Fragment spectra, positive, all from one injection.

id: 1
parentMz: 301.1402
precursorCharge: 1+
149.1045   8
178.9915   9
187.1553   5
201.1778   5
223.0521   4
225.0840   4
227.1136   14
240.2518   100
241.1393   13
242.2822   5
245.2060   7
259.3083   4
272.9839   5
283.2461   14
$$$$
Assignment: The ion is C16H22NaO4+. This ion alone may not settle the call. Eluted at 14.3 min.

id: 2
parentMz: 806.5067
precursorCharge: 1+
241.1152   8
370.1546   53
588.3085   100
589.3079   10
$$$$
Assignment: Ion C48H69N3NaO6+, likely [M+Na]+ of C48H69N3O6; structure open. This scan alone may not settle the call. (p = 0.75). Eluted at 14.1 min.
Peak assignments: 241.1152 = C9H18N2NaO4+ | 370.1546 = C23H20N3O2+
Structure candidates for C48H69N3O6 [M+Na]+, most likely first: Irganox 3114, CC(C)(C)c1cc(Cn2c(=O)n(Cc3cc(C(C)(C)C)c(O)c(C(C)(C)C)c3)c(=O)n(Cc3cc(C(C)(C)C)c(O)c(C(C)(C)C)c3)c2=O)cc(C(C)(C)C)c1O (30%) | something else (70%)

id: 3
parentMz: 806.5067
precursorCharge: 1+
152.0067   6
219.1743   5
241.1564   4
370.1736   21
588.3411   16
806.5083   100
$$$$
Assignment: Tentatively CC(C)Cc1cc(Cn2c(=O)n(Cc3cc(CC(C)C)c(O)c(C(C)(C)C)c3)c(=O)n(Cc3cc(CC(C)C)c(O)c(C(C)(C)C)c3)c2=O)cc(C(C)(C)C)c1O or a related isomer (C48H69N3O6, [M+Na]+). (p = 0.51). Eluted at 14.2 min.
Peak assignments: 152.0067 = C3H3N3NaO3+ | 219.1743 = C15H23O+ | 241.1564 = C15H22NaO+ | 370.1736 = C18H25N3NaO4+ | 806.5083 = C48H69N3NaO6+ precursor
Structure candidates for C48H69N3O6 [M+Na]+, most likely first: Irganox 3114, CC(C)(C)c1cc(Cn2c(=O)n(Cc3cc(C(C)(C)C)c(O)c(C(C)(C)C)c3)c(=O)n(Cc3cc(C(C)(C)C)c(O)c(C(C)(C)C)c3)c2=O)cc(C(C)(C)C)c1O (30%) | CC(C)Cc1cc(Cn2c(=O)n(Cc3cc(CC(C)C)c(O)c(C(C)(C)C)c3)c(=O)n(Cc3cc(CC(C)C)c(O)c(C(C)(C)C)c3)c2=O)cc(C(C)(C)C)c1O (3%) | something else (67%)

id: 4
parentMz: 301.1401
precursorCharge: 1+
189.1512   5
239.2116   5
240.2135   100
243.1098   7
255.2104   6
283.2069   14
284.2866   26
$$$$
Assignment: The ion is C16H22NaO4+. This ion alone may not settle the call. Eluted at 14.1 min.

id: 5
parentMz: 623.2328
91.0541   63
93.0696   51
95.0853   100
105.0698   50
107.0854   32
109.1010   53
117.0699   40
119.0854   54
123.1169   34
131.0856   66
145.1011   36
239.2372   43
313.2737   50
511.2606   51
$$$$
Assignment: Ranked ion formulas (unconfirmed): C30H39O14+ 0.85. The first would be C30H38O14 as [M+H]+. Under C30H39O14+: fragments: 239.2372 C16H31O+, 145.1011 C11H13+, 131.0856 C10H11+, 123.1169 C9H15+, 119.0854 C9H11+, 117.0699 C9H9+, 109.1010 C8H13+, 107.0854 C8H11+, 105.0698 C8H9+, 95.0853 C7H11+, 93.0696 C7H9+, 91.0541 C7H7+. Eluted at 14.4 min.

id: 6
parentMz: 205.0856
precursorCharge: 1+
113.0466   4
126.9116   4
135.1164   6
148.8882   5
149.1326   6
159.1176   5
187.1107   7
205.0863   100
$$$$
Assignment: Ion formula probably C12H13O3+. This scan alone may not settle the call. Eluted at 14.2 min.

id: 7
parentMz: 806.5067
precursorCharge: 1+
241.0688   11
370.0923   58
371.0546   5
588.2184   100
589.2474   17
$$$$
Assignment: Ion formula probably C48H69N3NaO6+. This scan alone may not settle the call. Some main peaks are unassigned, so the spectrum may be mixed. Eluted at 14.2 min.

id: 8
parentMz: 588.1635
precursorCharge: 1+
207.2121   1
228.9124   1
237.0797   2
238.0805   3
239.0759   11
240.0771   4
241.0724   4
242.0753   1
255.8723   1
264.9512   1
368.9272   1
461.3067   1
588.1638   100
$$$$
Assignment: Ranked ion formulas (unconfirmed): C27H30N3O10S+ 0.14. Eluted at 14.3 min.

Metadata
Sample origin: Homo sapiens
MS platform: LTQ Velos ETD
Method: LC-MS/MS lipidomics positive mode
Clinical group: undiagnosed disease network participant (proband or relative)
Material: blood plasma
Dataset: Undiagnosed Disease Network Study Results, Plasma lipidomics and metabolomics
